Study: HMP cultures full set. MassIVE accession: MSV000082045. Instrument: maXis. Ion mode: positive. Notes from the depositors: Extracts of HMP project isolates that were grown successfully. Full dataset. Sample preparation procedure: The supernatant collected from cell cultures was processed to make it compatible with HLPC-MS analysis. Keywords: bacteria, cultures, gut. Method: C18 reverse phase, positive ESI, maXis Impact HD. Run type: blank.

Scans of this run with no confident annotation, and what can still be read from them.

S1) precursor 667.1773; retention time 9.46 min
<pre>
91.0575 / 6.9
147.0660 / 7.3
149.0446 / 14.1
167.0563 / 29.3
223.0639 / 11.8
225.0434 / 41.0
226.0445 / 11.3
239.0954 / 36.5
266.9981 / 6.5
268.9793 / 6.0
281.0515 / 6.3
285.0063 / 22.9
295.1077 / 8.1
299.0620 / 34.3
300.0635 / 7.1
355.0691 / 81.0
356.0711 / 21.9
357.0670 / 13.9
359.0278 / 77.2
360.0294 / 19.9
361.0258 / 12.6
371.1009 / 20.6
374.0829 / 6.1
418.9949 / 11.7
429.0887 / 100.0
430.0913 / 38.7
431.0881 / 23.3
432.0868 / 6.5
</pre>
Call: Likely siloxane background ion. (p = 0.95)

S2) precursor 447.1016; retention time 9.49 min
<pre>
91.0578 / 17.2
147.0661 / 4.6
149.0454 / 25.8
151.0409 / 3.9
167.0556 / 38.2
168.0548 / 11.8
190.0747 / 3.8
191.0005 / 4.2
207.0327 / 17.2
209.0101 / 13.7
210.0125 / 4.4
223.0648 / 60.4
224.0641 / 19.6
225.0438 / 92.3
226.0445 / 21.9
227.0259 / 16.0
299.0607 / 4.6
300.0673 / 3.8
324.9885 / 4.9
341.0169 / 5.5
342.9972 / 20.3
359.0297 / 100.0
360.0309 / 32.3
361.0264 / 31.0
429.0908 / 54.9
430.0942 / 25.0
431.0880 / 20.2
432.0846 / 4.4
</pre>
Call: Likely siloxane background ion. (p = 0.95)

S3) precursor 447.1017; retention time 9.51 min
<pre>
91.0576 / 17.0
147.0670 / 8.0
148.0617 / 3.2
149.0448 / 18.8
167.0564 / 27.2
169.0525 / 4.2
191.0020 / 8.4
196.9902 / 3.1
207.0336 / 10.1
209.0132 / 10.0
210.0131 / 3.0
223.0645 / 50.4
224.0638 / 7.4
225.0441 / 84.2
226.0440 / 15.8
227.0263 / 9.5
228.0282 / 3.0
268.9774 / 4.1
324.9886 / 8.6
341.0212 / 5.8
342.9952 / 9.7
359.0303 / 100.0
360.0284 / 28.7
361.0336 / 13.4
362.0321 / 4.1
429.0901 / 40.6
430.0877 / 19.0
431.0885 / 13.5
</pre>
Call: Likely siloxane background ion. (p = 0.95)

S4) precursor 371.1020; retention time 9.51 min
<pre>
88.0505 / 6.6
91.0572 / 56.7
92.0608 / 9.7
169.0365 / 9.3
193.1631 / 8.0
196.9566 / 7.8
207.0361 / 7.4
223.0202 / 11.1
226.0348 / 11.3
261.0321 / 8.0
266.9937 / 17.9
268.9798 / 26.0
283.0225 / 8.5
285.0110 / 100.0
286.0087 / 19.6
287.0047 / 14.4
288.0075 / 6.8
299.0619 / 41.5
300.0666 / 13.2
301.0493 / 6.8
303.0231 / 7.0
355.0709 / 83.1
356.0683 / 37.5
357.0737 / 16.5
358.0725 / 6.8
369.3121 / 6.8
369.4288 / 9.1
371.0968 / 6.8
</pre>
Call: Likely siloxane background ion. (p = 0.95)

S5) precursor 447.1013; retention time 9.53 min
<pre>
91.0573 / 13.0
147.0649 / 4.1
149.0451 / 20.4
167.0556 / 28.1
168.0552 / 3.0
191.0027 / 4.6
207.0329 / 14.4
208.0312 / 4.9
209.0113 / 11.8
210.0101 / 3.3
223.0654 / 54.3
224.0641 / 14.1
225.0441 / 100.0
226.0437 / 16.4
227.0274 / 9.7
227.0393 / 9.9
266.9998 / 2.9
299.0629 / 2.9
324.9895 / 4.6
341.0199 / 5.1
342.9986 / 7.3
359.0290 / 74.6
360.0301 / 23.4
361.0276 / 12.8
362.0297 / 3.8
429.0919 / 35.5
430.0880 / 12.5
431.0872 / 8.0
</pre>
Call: Likely siloxane background ion. (p = 0.95)

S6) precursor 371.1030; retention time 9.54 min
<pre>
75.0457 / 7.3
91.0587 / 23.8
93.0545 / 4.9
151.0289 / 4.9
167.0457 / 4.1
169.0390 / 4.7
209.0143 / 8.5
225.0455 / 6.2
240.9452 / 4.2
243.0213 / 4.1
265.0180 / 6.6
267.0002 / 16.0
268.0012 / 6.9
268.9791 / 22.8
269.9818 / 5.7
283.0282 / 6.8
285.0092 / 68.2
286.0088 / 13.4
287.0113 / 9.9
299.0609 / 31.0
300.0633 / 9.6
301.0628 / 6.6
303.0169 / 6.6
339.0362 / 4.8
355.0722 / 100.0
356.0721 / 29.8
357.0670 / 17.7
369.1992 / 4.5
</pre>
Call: Likely siloxane background ion. (p = 0.95)

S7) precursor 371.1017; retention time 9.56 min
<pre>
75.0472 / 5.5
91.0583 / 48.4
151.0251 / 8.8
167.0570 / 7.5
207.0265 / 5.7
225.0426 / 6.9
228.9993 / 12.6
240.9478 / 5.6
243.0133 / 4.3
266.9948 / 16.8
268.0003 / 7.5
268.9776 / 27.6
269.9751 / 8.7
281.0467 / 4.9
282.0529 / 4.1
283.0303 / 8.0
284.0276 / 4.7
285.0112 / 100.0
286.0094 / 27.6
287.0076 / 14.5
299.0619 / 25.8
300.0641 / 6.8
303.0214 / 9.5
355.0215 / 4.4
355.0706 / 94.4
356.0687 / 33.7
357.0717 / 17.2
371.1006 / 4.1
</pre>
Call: Likely siloxane background ion. (p = 0.95)

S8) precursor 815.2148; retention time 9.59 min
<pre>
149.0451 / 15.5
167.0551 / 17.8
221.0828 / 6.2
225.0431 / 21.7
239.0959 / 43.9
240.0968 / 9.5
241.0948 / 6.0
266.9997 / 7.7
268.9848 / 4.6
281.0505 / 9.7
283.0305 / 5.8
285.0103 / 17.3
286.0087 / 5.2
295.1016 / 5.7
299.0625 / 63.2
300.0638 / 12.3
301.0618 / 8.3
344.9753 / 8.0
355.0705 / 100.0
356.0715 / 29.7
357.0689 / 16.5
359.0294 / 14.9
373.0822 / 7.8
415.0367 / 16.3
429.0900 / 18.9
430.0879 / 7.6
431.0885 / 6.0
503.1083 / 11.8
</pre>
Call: Likely siloxane background ion. (p = 0.95)

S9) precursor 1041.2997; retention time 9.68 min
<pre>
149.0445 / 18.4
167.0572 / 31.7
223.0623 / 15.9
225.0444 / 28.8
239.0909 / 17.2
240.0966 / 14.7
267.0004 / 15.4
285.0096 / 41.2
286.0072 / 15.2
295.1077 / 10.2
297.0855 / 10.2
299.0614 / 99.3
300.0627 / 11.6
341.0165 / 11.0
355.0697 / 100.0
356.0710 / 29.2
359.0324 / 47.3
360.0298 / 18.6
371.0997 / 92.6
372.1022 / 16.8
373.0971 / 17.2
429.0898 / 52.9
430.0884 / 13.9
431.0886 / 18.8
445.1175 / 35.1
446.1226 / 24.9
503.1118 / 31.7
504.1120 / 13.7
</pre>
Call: Likely siloxane background ion. (p = 0.95)

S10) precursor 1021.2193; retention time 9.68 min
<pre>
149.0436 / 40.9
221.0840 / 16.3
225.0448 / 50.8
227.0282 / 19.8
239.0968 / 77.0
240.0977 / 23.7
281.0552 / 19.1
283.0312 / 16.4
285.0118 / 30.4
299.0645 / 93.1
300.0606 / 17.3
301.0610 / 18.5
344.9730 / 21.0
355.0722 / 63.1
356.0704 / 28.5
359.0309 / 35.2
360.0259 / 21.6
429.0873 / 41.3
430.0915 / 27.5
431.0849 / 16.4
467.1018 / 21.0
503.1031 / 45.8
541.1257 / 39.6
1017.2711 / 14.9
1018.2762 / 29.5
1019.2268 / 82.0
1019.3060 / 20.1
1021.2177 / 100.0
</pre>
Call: Likely siloxane background ion. (p = 0.95)

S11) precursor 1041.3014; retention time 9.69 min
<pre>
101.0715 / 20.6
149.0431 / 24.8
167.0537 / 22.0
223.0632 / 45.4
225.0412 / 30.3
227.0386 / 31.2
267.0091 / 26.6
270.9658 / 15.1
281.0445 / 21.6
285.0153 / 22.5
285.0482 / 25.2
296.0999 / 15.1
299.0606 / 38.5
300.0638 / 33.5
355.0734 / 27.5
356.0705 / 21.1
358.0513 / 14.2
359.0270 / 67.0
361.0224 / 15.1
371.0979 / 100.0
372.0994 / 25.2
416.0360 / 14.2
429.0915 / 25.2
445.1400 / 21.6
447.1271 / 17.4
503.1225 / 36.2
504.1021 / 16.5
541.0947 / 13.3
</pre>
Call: Likely siloxane background ion. This scan alone may not settle the call. (p = 0.93)

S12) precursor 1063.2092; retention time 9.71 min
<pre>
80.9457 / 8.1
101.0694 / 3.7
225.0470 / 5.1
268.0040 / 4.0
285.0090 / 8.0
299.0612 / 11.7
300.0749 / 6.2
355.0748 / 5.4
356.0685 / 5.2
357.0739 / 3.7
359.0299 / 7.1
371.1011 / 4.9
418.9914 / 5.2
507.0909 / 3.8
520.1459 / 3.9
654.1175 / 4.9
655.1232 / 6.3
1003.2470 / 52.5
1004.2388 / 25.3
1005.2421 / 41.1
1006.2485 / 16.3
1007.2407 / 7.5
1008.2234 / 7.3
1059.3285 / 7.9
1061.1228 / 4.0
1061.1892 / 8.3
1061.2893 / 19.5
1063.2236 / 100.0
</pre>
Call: Small ions: 101.0694 C4H9N2O+. Formula: undetermined. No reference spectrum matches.

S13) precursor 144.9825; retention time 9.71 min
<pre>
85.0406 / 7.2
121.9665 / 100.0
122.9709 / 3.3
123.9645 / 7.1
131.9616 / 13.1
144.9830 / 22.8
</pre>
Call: Likely inorganic or metal-containing ion. (p = 0.80)

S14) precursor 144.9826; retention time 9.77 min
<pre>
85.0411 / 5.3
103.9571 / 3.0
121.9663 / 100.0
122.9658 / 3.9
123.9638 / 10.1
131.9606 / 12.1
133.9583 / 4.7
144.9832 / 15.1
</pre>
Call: Likely inorganic or metal-containing ion. (p = 0.80)

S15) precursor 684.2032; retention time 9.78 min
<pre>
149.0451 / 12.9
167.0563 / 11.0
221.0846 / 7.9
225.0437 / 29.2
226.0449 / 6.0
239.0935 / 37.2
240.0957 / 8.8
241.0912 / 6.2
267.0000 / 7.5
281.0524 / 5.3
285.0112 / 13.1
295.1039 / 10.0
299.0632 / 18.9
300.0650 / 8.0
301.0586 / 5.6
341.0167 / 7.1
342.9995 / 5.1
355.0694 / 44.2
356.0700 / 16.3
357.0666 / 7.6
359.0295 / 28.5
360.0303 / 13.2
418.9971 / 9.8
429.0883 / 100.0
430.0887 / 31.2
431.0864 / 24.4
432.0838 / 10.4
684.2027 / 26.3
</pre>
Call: Likely siloxane background ion. This scan alone may not settle the call. (p = 0.93)

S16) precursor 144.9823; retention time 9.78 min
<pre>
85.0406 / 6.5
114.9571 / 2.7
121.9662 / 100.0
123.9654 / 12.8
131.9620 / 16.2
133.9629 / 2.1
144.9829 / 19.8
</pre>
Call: Likely inorganic or metal-containing ion. (p = 0.80)

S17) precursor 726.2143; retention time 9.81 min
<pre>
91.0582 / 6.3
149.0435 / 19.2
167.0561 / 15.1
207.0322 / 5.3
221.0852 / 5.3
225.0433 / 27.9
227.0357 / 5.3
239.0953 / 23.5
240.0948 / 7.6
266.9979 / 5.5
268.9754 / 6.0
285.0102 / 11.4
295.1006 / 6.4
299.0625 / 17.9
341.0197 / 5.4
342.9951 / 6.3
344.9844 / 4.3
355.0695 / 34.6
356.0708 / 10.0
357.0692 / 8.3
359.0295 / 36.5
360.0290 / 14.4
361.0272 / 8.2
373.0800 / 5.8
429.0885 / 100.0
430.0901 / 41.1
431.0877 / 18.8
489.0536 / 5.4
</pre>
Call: Likely siloxane background ion. (p = 0.95)

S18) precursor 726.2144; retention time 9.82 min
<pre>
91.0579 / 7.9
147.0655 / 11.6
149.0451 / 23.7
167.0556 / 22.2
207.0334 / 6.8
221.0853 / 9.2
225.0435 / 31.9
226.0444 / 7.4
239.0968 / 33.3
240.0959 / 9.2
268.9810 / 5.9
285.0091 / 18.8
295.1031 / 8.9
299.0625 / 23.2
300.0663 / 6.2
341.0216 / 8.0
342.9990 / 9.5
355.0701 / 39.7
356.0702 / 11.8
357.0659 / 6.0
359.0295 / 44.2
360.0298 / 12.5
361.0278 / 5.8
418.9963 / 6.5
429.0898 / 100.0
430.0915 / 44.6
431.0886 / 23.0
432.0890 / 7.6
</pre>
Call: Likely siloxane background ion. (p = 0.95)

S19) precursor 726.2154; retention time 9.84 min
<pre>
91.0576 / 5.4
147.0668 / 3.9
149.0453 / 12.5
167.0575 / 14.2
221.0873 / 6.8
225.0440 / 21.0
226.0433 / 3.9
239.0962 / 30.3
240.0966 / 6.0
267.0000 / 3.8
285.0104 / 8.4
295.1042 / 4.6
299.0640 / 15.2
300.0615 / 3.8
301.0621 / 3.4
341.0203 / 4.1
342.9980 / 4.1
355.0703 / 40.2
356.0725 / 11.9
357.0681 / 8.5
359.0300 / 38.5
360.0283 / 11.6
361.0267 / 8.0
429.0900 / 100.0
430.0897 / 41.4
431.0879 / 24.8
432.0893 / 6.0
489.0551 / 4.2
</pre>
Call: Likely siloxane background ion. (p = 0.95)
